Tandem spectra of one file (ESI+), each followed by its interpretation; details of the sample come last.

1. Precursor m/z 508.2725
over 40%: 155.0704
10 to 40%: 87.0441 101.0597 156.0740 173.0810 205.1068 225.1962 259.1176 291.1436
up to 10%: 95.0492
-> Small ions: 87.0441 C4H7O2+. No confident formula. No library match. RT 8.5 min.

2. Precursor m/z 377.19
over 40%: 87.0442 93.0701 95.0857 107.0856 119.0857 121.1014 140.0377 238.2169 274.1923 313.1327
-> Small ions: 121.1014 C9H13+, 119.0857 C9H11+, 107.0856 C8H11+, 93.0701 C7H9+, 87.0442 C4H7O2+. No confident formula. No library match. RT 8.5 min.

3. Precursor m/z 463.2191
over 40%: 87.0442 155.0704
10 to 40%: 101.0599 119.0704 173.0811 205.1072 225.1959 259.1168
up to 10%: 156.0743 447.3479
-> Small ions: 119.0704 C5H11O3+, 87.0442 C4H7O2+. No confident formula. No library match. RT 8.5 min.

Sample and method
Source given for the study: environmental samples
Acquired on: Q Exactive
Preparation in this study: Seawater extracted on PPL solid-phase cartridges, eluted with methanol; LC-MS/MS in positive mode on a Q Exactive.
Material: seawater dissolved organic matter
Method: positive mode
Extract: PPL solid-phase extraction
Study: Marine DOM Hawaii K-Bay Survey
Repository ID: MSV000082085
